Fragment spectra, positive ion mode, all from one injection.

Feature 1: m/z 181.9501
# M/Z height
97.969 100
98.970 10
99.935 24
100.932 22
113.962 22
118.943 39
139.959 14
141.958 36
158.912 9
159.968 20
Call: Likely inorganic or metal-containing ion. RT 0.8 min.

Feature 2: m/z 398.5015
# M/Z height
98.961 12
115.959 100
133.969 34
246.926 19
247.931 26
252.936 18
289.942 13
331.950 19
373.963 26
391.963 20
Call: Likely inorganic or metal-containing ion. This scan alone may not settle the call. RT 0.9 min.

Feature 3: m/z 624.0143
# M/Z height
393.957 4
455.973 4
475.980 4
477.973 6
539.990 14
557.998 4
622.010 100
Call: Likely inorganic or metal-containing ion. RT 2.7 min.

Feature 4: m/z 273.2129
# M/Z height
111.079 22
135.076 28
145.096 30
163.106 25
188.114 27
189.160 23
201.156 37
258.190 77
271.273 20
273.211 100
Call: No formula scored well. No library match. RT 2.7 min.

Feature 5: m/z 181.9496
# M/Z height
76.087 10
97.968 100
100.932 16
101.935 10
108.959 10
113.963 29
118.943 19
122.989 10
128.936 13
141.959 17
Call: Likely inorganic or metal-containing ion. This scan alone may not settle the call. RT 4.7 min.

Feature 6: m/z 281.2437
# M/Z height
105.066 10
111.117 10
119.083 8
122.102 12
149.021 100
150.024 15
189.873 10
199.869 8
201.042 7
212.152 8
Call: No formula scored well. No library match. RT 6.6 min.

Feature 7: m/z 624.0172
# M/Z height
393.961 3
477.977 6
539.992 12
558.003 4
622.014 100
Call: Likely inorganic or metal-containing ion. RT 6.7 min.

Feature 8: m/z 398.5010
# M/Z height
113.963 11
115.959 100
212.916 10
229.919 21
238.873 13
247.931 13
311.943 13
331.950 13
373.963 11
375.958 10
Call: Likely inorganic or metal-containing ion. RT 9.0 min.

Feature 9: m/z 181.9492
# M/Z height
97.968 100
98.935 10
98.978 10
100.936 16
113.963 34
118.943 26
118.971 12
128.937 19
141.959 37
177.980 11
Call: Likely inorganic or metal-containing ion. This scan alone may not settle the call. RT 9.2 min.

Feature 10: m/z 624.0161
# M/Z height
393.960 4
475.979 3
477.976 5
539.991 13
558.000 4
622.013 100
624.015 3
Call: Likely inorganic or metal-containing ion. RT 10.6 min.

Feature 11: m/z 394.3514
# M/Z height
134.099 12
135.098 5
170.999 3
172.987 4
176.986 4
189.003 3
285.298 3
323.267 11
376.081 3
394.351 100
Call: No formula scored well. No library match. RT 11.0 min.

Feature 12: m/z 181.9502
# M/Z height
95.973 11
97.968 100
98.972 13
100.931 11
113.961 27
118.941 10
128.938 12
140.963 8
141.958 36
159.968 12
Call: Likely inorganic or metal-containing ion. RT 13.0 min.

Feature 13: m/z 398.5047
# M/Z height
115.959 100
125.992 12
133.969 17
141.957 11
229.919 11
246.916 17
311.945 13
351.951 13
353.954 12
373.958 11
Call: Likely inorganic or metal-containing ion. This scan alone may not settle the call. RT 13.2 min.

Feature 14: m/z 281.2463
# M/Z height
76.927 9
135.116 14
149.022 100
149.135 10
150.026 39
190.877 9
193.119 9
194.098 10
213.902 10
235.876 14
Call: Ion formula probably C18H33O2+. Some main peaks are unassigned, so the spectrum may be mixed. RT 14.6 min.

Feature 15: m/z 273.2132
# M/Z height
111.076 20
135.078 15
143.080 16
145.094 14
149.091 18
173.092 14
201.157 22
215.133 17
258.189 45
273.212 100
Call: No formula scored well. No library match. RT 14.7 min.

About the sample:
Mass spectrometer: maXis
Study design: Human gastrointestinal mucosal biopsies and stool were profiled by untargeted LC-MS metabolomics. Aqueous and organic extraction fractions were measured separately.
Run type: blank
Method: aqueous extract, maXis
Data set: Human dataset
